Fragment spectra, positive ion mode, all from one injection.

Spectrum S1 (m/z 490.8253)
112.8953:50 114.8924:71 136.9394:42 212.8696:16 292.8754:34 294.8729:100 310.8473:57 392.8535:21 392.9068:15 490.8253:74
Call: Likely inorganic or metal-containing ion. Retention time: 0.4 min.

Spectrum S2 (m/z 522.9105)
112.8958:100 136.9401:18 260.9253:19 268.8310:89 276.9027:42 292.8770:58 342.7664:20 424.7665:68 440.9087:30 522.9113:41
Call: Likely inorganic or metal-containing ion. Retention time: 0.4 min.

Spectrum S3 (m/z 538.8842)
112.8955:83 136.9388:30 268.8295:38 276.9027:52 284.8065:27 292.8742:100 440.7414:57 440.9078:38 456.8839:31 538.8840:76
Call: Likely inorganic or metal-containing ion. Retention time: 0.4 min.

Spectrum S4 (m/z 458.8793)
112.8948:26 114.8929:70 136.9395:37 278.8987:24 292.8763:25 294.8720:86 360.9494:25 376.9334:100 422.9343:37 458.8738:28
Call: Likely inorganic or metal-containing ion. Retention time: 0.4 min.

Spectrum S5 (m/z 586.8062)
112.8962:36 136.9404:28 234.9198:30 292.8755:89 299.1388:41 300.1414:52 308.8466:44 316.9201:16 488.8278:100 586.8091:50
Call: Likely inorganic or metal-containing ion. Retention time: 0.4 min.

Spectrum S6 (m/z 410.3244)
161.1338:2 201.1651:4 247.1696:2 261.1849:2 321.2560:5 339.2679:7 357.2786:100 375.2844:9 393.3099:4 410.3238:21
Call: [M+NH4]+ of C24H40O4; probably Deoxycholic acid, CC(CCC(=O)O)C1CCC2C3CCC4CC(O)CCC4(C)C3CC(O)C12C or a near isomer. Class: Steroids and steroid derivatives. This scan alone may not settle the call. Retention time: 0.6 min.
Ranked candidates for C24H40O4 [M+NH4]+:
- Deoxycholic acid, CC(CCC(=O)O)C1CCC2C3CCC4CC(O)CCC4(C)C3CC(O)C12C: 30%
- ChenoDeoxyCholic acid, CC(CCC(=O)O)C1CCC2C3C(O)CC4CC(O)CCC4(C)C3CCC12C: 6%
- Hyodeoxycholic acid, CC(CCC(=O)O)C1CCC2C3CC(O)C4CC(O)CCC4(C)C3CCC12C: 6%
- CC(CCC(=O)O)C1CCC2C3CCC4CC(O)CCC4(C)C3C(O)CC12C: 4%
- 1beta,3alpha-Dihydroxy-5beta-cholan-24-oic Acid, CC(CCC(=O)O)C1CCC2C3CCC4CC(O)CC(O)C4(C)C3CCC12C: 3%
- none of these: 51%
Peak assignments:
- 321.2560 C24H33+ (loss of H11NO4)
- 339.2679 C24H35O+ (loss of H9NO3)
- 357.2786 C24H37O2+ (loss of 2 H2O + NH3)
- 410.3238 precursor

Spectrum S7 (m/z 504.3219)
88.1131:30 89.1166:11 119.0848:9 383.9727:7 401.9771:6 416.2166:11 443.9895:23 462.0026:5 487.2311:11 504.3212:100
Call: Small ions: 88.1131 C5H14N+. Retention time: 0.6 min.

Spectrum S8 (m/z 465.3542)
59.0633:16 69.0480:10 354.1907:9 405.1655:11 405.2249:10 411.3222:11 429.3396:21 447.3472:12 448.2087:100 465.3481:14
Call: Tentative composition C28H49O5+. The call may need more than this one scan. Retention time: 0.9 min.

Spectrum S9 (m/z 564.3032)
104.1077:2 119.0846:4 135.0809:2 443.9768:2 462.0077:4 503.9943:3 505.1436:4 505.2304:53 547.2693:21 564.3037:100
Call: Tentatively the lipid LPC 20:5 (C28H48NO7P, [M+Na]+). Retention time: 1.1 min.
Peak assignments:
- 104.1077 C5H14NO+
- 119.0846 C9H11+
- 135.0809 C9H11O+
- 505.2304 C25H39NaO7P+ (loss of C3H9N)
- 564.3037 precursor

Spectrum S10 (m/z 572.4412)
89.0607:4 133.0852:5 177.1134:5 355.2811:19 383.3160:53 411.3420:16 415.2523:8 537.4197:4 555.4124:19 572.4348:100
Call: Mass differences fit NH3 to 555.4124. Formula candidates: C34H58N3O4+ (72% of fragment height). Under C34H58N3O4+: fragments: 555.4124 C34H55N2O4+, 383.3160 C23H43O4+, 355.2811 C21H39O4+. Retention time: 1.1 min.

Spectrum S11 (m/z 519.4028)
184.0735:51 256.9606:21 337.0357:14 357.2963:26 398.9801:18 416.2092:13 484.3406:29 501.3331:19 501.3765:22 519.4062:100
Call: Unassigned. Retention time: 1.2 min.

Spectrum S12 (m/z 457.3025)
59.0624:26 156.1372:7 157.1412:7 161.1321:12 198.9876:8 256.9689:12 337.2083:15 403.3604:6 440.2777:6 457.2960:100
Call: Mass differences fit NH3 to 440.2777. Small ions: 161.1321 C12H17+. Retention time: 1.2 min.

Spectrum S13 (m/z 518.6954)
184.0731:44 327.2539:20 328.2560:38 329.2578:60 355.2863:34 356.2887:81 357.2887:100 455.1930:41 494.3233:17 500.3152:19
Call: No annotation. Retention time: 1.3 min.

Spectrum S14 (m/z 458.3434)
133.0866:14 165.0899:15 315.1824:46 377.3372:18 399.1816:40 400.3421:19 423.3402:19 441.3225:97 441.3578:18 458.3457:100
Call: Tentative composition C25H48NO6+. This scan alone may not settle the call. Retention time: 1.4 min.
Peak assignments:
- 165.0899 C10H13O2+
- 315.1824 C16H27O6+
- 400.3421 C23H46NO4+ (loss of C2H2O2)
- 441.3225 C25H45O6+ (loss of NH3)
- 458.3457 precursor

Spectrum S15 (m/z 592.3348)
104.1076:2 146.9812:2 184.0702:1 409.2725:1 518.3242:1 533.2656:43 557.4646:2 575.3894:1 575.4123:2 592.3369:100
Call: Likely the lipid LPC 22:5 (C30H52NO7P, [M+Na]+). Retention time: 1.5 min.
Peak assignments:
- 104.1076 C5H14NO+
- 533.2656 C27H43NaO7P+ (loss of C3H9N)
- 592.3369 precursor

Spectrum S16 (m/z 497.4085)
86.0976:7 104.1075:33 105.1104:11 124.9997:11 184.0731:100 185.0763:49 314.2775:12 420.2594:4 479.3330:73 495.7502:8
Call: Small ions: 104.1075 C5H14NO+, 86.0976 C5H12N+. Retention time: 1.6 min.

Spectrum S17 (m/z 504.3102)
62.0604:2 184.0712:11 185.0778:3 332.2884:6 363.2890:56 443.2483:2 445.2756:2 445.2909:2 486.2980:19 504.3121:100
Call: Tentative composition C25H47NO7P+. Retention time: 1.6 min.
Peak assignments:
- 62.0604 C2H8NO+
- 363.2890 C23H39O3+
- 486.2980 C25H45NO6P+ (loss of H2O)
- 504.3121 precursor

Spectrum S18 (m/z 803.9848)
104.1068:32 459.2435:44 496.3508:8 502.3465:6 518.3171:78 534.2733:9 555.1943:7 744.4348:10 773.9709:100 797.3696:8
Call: Mass differences fit CH2O to 773.9709. Small ions: 104.1068 C5H14NO+. Retention time: 1.6 min.

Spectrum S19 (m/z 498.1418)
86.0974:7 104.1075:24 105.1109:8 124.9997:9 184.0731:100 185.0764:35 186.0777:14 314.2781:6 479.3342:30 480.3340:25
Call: Small ions: 104.1075 C5H14NO+, 86.0974 C5H12N+. Retention time: 1.6 min.

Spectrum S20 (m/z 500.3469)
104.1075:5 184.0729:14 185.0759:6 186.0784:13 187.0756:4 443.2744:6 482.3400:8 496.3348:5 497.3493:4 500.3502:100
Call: Small ions: 104.1075 C5H14NO+. Formula candidates: C29H46N3O4+ (50% of fragment height). Retention time: 1.7 min.

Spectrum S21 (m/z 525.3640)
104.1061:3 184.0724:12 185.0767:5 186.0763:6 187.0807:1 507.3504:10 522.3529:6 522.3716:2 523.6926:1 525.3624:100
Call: Small ions: 104.1061 C5H14NO+. Retention time: 1.7 min.

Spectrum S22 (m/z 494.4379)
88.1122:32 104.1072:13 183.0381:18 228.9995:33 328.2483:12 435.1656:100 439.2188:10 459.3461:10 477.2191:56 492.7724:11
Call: Small ions: 104.1072 C5H14NO+, 88.1122 C5H14N+. Retention time: 1.8 min.

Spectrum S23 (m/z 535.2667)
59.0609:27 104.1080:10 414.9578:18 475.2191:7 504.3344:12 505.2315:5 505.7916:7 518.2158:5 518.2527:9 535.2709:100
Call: Small ions: 104.1080 C5H14NO+, 59.0609 C2H7N2+. Retention time: 1.8 min.

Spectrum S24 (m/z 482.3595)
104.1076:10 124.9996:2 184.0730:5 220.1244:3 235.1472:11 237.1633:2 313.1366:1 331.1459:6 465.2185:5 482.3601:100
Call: Composition C24H53NO6P+; not identified further. Retention time: 1.9 min.
Peak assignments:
- 104.1076 C5H14NO+
- 124.9996 C2H6O4P+
- 184.0730 C5H15NO4P+
- 237.1633 C18H21+
- 482.3601 precursor

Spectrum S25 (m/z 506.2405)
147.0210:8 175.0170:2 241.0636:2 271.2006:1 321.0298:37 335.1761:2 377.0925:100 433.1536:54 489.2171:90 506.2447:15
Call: C23H42NO7P2+; most likely C23H38O7P2 as [M+NH4]+. No structure assigned. Retention time: 2.3 min.
Ranked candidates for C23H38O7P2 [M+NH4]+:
- CC(C)(C)c1cc(C(C)(C)C)c(OP2OCC3(CO2)COP(=O)(O)OC3)c(C(C)(C)C)c1 (in silico): 18%
- none of these: 82%
Peak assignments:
- 147.0210 C5H8O3P+
- 321.0298 C11H15O7P2+
- 377.0925 C15H23O7P2+
- 433.1536 C19H31O7P2+ (loss of C4H11N)
- 489.2171 C23H39O7P2+ (loss of NH3)
- 506.2447 precursor

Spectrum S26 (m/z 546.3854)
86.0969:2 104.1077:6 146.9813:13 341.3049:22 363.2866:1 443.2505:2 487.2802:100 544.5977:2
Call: Tentative composition C27H58NNaO6P+. Retention time: 2.3 min.

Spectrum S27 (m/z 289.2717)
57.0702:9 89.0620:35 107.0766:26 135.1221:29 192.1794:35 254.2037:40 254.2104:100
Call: Tentative composition C17H37O3+. This scan alone may not settle the call. Retention time: 2.3 min.

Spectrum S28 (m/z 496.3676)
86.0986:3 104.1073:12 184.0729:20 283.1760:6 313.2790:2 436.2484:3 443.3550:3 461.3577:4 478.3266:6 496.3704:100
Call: Small ions: 104.1073 C5H14NO+. Retention time: 2.3 min.

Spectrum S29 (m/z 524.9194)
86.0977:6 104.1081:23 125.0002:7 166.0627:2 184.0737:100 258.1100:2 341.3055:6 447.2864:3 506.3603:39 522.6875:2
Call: Small ions: 104.1081 C5H14NO+, 86.0977 C5H12N+. Retention time: 2.4 min.

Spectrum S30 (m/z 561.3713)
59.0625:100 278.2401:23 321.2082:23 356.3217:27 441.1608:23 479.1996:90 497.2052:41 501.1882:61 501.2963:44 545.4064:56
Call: Tentative composition C28H58KO8+. Another ion of the same compound would help confirm this. Retention time: 2.5 min.

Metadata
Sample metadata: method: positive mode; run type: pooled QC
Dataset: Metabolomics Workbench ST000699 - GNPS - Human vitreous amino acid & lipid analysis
